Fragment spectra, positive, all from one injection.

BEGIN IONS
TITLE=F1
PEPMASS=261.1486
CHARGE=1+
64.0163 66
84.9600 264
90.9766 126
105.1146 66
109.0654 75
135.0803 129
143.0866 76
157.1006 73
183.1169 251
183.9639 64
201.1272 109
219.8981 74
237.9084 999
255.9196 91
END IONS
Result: Tentative composition C16H21O3+. Some main peaks are unassigned, so the spectrum may be mixed. RT 158 s.

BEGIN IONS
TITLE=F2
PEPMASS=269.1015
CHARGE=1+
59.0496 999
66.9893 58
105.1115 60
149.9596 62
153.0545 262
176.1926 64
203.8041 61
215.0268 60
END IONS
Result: Tentative composition C13H17O6+. This ion alone may not settle the call. Estimated probability 0.59. RT 159 s.
Annotated peaks: m/z 153.0545 C8H9O3+ (C5H8O3 lost); m/z 59.0496 C3H7O+

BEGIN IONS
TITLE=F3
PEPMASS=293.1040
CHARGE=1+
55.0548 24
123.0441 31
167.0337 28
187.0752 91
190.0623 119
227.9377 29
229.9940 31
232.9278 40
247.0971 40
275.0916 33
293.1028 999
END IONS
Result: [M+H]+ of C15H16O6; a weak lead is CC1(C2CCC(=O)O2)CC(=O)c2c(O)cc(CO)cc2O1 or something close to it. Estimated probability 0.53. RT 162 s.
Annotated peaks: m/z 293.1028 precursor; m/z 275.0916 C15H15O5+ (H2O lost); m/z 247.0971 C14H15O4+ (CH2O2 lost); m/z 190.0623 C11H10O3+•; m/z 187.0752 C12H11O2+ (C3H6O4 lost); m/z 167.0337 C8H7O4+ (C7H10O2 lost); m/z 123.0441 C7H7O2+ (C8H10O4 lost); m/z 55.0548 C4H7+
Possible structures for C15H16O6 [M+H]+ (probability): CC1(C2CCC(=O)O2)CC(=O)c2c(O)cc(CO)cc2O1 (0.37); something else (0.63)

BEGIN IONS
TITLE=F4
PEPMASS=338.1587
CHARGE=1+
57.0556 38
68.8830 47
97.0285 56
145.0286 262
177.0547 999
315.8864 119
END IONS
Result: Candidate ion formulas, none certain: C17H24NO6+ (score 0.14, explains 70%). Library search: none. RT 164 s.

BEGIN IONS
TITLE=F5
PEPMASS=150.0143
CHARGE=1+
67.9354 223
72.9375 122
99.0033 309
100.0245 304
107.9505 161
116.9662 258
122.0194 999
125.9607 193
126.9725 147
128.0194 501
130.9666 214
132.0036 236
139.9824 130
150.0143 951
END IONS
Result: Losses from the precursor: H2O to 132.0036, CO to 122.0194. No confident formula. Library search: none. RT 165 s.

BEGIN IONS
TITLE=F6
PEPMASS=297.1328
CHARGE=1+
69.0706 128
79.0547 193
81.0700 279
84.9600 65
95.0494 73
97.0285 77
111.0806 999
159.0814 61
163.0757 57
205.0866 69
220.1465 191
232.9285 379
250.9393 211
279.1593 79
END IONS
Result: Tentative composition C15H21O6+. Estimated probability 0.59. RT 175 s.
Annotated peaks: m/z 205.0866 C12H13O3+ (C3H8O3 lost); m/z 163.0757 C10H11O2+ (C5H10O4 lost); m/z 159.0814 C11H11O+ (C4H10O5 lost); m/z 111.0806 C7H11O+ (C8H10O5 lost); m/z 97.0285 C5H5O2+; m/z 95.0494 C6H7O+; m/z 81.0700 C6H9+; m/z 79.0547 C6H7+; m/z 69.0706 C5H9+

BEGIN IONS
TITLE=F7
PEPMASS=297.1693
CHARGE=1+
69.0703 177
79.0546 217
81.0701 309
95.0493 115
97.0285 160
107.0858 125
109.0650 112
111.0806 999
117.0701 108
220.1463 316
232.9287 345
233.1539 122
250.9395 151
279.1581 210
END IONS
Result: Tentative composition C16H25O5+. Estimated probability 0.53. RT 182 s.
Annotated peaks: m/z 279.1581 C16H23O4+ (H2O lost); m/z 233.1539 C15H21O2+ (CH2O2 + H2O lost); m/z 220.1463 C14H20O2+•; m/z 117.0701 C9H9+ (C7H16O5 lost); m/z 111.0806 C7H11O+ (C9H14O4 lost); m/z 109.0650 C7H9O+ (C9H16O4 lost); m/z 107.0858 C8H11+ (C8H14O5 lost); m/z 97.0285 C5H5O2+; m/z 95.0493 C6H7O+; m/z 81.0701 C6H9+; m/z 79.0546 C6H7+; m/z 69.0703 C5H9+

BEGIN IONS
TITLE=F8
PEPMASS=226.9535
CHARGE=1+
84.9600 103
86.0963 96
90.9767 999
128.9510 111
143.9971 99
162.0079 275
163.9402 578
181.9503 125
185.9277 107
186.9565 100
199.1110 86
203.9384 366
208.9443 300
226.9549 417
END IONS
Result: Reads as inorganic or metal-containing ion. Estimated probability 0.80. RT 193 s.

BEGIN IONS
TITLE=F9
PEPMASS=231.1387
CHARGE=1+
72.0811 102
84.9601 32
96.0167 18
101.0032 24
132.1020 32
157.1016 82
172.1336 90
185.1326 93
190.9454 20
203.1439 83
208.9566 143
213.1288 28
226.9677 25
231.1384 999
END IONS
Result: Tentative composition C15H19O2+. RT 195 s.

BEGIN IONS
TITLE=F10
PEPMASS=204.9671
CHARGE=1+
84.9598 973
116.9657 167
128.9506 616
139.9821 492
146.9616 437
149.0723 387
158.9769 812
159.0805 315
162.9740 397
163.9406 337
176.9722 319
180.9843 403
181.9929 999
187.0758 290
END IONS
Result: Reads as inorganic or metal-containing ion. Estimated probability 0.80. RT 195 s.

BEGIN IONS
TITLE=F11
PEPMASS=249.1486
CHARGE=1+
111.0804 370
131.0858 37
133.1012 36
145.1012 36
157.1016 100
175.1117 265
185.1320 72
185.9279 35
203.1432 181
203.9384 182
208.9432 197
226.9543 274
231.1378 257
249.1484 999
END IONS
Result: Ion C15H21O3+, likely [M+H]+ of C15H20O3; structure open. Estimated probability 0.87. RT 198 s.
Annotated peaks: m/z 249.1484 precursor; m/z 231.1378 C15H19O2+ (H2O lost); m/z 203.1432 C14H19O+ (CH2O2 lost); m/z 185.1320 C14H17+ (CH2O2 + H2O lost); m/z 175.1117 C12H15O+ (C3H6O2 lost); m/z 157.1016 C12H13+ (C3H8O3 lost); m/z 145.1012 C11H13+ (C4H8O3 lost); m/z 133.1012 C10H13+ (C5H8O3 lost); m/z 131.0858 C10H11+ (C5H10O3 lost); m/z 111.0804 C7H11O+ (C8H10O2 lost)

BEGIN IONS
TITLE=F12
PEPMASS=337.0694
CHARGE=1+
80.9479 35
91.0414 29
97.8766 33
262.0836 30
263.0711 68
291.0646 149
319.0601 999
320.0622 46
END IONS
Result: Ion C19H13O6+, likely [M+H]+ of C19H12O6; structure open. Estimated probability 0.79. RT 200 s.
Annotated peaks: m/z 319.0601 C19H11O5+ (H2O lost); m/z 291.0646 C18H11O4+ (CH2O2 lost); m/z 263.0711 C17H11O3+ (C2H2O3 lost)
Possible structures for C19H12O6 [M+H]+ (probability): O=C1c2c(O)cccc2C(O)C12Oc1ccc3cccc(O)c3c1O2 (0.10); something else (0.90)

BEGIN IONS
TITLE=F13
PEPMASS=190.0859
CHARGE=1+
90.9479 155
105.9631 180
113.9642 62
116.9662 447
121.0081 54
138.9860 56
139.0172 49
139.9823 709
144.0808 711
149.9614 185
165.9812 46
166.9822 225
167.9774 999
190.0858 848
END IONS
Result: Tentative composition C11H12NO2+. Some main peaks are unassigned, so the spectrum may be mixed. RT 214 s.

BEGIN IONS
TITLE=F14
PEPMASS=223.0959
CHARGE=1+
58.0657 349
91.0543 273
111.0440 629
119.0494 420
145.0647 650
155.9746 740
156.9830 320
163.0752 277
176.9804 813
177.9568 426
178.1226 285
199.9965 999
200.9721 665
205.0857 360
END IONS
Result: Ion C12H15O4+, likely [M+H]+ of C12H14O4; structure open. Some main peaks are unassigned, so the spectrum may be mixed. RT 215 s.

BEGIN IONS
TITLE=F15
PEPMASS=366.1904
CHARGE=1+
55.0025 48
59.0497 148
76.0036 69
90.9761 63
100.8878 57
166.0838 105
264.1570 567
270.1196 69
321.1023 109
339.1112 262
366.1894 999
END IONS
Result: [M+Na]+ of C17H29NO6; best candidate, uncertain: CCC=C(C)C(O)C(C)C(=O)NCC(=O)C(C)C(O)C(C)C(=O)O. Likely class: Hydroxy acids and derivatives. A better scan would help confirm this. Estimated probability 0.67. RT 218 s.
Annotated peaks: m/z 366.1894 precursor; m/z 264.1570 C13H23NNaO3+ (C4H6O3 lost); m/z 166.0838 C7H13NNaO2+; m/z 76.0036 CH2NO3+; m/z 59.0497 C3H7O+
Possible structures for C17H29NO6 [M+Na]+ (probability): CCC=C(C)C(O)C(C)C(=O)NCC(=O)C(C)C(O)C(C)C(=O)O (0.67); something else (0.33)

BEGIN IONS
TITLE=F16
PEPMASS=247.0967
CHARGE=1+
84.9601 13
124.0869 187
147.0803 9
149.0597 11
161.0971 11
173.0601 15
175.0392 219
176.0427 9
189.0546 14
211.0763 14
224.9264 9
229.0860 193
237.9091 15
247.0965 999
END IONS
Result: [M+H]+ of C14H14O4; best candidate, uncertain: Marmesin, CC(C)(O)C1Cc2cc3ccc(=O)oc3cc2O1. Likely class: Coumarins and derivatives. Estimated probability 0.58. RT 219 s.
Annotated peaks: m/z 247.0965 precursor; m/z 229.0860 C14H13O3+ (H2O lost); m/z 211.0763 C14H11O2+ (2 H2O lost); m/z 189.0546 C11H9O3+ (C3H6O lost); m/z 175.0392 C10H7O3+ (C4H8O lost); m/z 173.0601 C11H9O2+ (C3H6O2 lost); m/z 161.0971 C11H13O+ (C3H2O3 lost); m/z 149.0597 C9H9O2+ (C5H6O2 lost); m/z 147.0803 C10H11O+ (C4H4O3 lost)
Possible structures for C14H14O4 [M+H]+ (probability): Marmesin, CC(C)(O)C1Cc2cc3ccc(=O)oc3cc2O1 (0.58); Aegelinol, CC1(C)Oc2cc3oc(=O)ccc3cc2CC1O (0.07); CC1(C)Oc2ccc3oc(=O)ccc3c2CC1O (0.03); something else (0.32)

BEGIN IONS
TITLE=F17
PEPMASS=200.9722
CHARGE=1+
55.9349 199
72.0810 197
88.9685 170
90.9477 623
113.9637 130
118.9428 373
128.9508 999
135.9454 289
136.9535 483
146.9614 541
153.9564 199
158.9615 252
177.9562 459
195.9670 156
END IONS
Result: Reads as inorganic or metal-containing ion. Estimated probability 0.80. RT 227 s.

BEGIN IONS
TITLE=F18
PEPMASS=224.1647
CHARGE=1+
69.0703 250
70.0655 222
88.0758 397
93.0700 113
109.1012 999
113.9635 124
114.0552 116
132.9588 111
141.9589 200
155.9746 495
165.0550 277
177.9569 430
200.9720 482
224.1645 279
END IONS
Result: Tentative composition C13H22NO2+. RT 228 s.

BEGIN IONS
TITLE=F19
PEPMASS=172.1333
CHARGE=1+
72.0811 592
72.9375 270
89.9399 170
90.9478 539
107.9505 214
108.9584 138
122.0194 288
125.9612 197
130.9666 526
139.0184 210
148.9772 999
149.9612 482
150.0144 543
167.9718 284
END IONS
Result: Tentative composition C9H18NO2+. Possibly formed in the source. Some main peaks are unassigned, so the spectrum may be mixed. RT 241 s.

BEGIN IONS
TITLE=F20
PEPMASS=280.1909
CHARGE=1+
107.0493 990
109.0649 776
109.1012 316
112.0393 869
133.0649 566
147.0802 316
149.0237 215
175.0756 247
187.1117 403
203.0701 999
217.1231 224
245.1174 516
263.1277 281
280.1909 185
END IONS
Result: Low-mass fragments fit 112.0393 C5H6NO2+, 109.1012 C8H13+, 109.0649 C7H9O+, 107.0493 C7H7O+. No confident formula. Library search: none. RT 241 s.

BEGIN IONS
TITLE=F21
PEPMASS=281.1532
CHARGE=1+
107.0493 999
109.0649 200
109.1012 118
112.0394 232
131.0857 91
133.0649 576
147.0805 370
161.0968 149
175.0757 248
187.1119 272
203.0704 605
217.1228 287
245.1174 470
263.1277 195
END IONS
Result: Tentative composition C19H21O2+. Estimated probability 0.56. RT 243 s.
Annotated peaks: m/z 217.1228 C14H17O2+ (C5H4 lost); m/z 187.1119 C13H15O+ (C6H6O lost); m/z 175.0757 C11H11O2+ (C8H10 lost); m/z 161.0968 C11H13O+ (C8H8O lost); m/z 147.0805 C10H11O+ (C9H10O lost); m/z 133.0649 C9H9O+ (C10H12O lost); m/z 131.0857 C10H11+ (C9H10O2 lost); m/z 109.1012 C8H13+ (C11H8O2 lost); m/z 109.0649 C7H9O+ (C12H12O lost); m/z 107.0493 C7H7O+ (C12H14O lost)

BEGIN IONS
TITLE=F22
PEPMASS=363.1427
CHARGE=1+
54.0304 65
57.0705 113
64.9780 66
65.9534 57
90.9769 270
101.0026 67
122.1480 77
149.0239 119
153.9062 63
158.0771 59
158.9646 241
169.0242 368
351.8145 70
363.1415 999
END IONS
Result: Tentative composition C18H20N4NaO3+. This ion alone may not settle the call. RT 245 s.

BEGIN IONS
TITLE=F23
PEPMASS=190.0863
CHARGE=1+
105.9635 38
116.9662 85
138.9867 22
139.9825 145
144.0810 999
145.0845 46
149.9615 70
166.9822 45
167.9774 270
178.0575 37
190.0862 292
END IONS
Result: Tentative composition C11H12NO2+. Likely class: Indoles and derivatives. Estimated probability 0.62. RT 250 s.
Annotated peaks: m/z 190.0862 precursor; m/z 144.0810 C10H10N+ (CH2O2 lost)

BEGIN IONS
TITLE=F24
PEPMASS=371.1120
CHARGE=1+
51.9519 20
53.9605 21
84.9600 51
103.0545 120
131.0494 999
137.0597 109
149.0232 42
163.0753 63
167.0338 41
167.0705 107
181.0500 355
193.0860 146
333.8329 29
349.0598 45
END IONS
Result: Ion C20H19O7+, likely [M+H]+ of C20H18O7; structure open. Estimated probability 0.78. RT 250 s.
Annotated peaks: m/z 193.0860 C11H13O3+ (C9H6O4 lost); m/z 181.0500 C9H9O4+ (C11H10O3 lost); m/z 167.0705 C9H11O3+; m/z 167.0338 C8H7O4+; m/z 163.0753 C10H11O2+; m/z 149.0232 C8H5O3+; m/z 137.0597 C8H9O2+; m/z 131.0494 C9H7O+; m/z 103.0545 C8H7+

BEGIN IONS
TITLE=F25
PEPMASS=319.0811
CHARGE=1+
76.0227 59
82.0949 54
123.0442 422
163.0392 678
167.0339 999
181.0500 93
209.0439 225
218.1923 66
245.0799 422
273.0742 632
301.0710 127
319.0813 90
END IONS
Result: [M+H]+ of C16H14O7; best candidate, uncertain: COc1cc(O)c2c(c1)OC(c1ccc(O)c(O)c1)C(O)C2=O. Likely class: Flavonoids. Estimated probability 0.57. RT 268 s.
Annotated peaks: m/z 319.0813 precursor; m/z 301.0710 C16H13O6+ (H2O lost); m/z 245.0799 C14H13O4+ (C2H2O3 lost); m/z 209.0439 C10H9O5+ (C6H6O2 lost); m/z 181.0500 C9H9O4+ (C7H6O3 lost); m/z 167.0339 C8H7O4+ (C8H8O3 lost); m/z 163.0392 C9H7O3+ (C7H8O4 lost); m/z 123.0442 C7H7O2+ (C9H8O5 lost)
Possible structures for C16H14O7 [M+H]+ (probability): COc1cc(O)c2c(c1)OC(c1ccc(O)c(O)c1)C(O)C2=O (0.57); Cc1c(O)cc2c(c1O)C(=O)C(O)C(c1ccc(O)c(O)c1)O2 (0.11); Cc1c(O)cc(O)c2c1OC(c1ccc(O)c(O)c1)C(O)C2=O (0.05); something else (0.27)

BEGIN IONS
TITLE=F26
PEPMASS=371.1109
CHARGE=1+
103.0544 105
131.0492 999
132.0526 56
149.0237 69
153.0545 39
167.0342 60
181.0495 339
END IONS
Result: Ion C20H19O7+, likely [M+H]+ of C20H18O7; structure open. Estimated probability 0.80. RT 272 s.
Annotated peaks: m/z 181.0495 C9H9O4+ (C11H10O3 lost); m/z 167.0342 C8H7O4+; m/z 149.0237 C8H5O3+; m/z 131.0492 C9H7O+; m/z 103.0544 C8H7+

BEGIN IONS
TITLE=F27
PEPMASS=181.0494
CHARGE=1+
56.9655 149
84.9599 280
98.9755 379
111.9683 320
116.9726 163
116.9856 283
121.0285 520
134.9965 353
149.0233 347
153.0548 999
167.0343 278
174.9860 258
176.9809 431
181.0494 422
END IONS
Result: Composition C9H9O4+; not identified further. Some main peaks are unassigned, so the spectrum may be mixed. RT 277 s.

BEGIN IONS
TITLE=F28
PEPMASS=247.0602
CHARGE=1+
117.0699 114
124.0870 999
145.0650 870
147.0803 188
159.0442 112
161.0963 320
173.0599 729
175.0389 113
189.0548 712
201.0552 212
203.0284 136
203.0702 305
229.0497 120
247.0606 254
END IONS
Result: Ion C13H11O5+, likely [M+H]+ of C13H10O5; structure open. A better scan would help confirm this. Estimated probability 0.77. RT 278 s.
Annotated peaks: m/z 247.0606 precursor; m/z 229.0497 C13H9O4+ (H2O lost); m/z 203.0702 C12H11O3+ (CO2 lost); m/z 201.0552 C12H9O3+ (CH2O2 lost); m/z 189.0548 C11H9O3+ (C2H2O2 lost); m/z 175.0389 C10H7O3+ (C3H4O2 lost); m/z 173.0599 C11H9O2+ (C2H2O3 lost); m/z 159.0442 C10H7O2+ (C3H4O3 lost); m/z 147.0803 C10H11O+ (C3O4 lost); m/z 145.0650 C10H9O+ (C3H2O4 lost); m/z 117.0699 C9H9+ (C4H2O5 lost)
Possible structures for C13H10O5 [M+H]+ (probability): O=C1OCC2C(=O)c3cc4c(cc3CC12)OCO4 (0.23); O=C1OCC2C3OC(c4cc5c(cc43)OCO5)C12 (0.22); something else (0.55)

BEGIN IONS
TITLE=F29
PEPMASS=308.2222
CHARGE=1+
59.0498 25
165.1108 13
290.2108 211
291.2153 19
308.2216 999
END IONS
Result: Ion C18H30NO3+, likely [M+H]+ of C18H29NO3; structure open. Estimated probability 0.75. RT 279 s.
Annotated peaks: m/z 308.2216 precursor; m/z 290.2108 C18H28NO2+ (H2O lost); m/z 59.0498 C3H7O+
Possible structures for C18H29NO3 [M+H]+ (probability): O=C(O)CC1(CN2CC3(CCCCC3)CC2=O)CCCCC1 (0.23); something else (0.77)

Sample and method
Acquired on: Q-Exactive plus
Material: NIH standard mixture
Dose: concentration level 2
Method: MS1 resolution 17K, TOP4
Run type: standard
Dataset: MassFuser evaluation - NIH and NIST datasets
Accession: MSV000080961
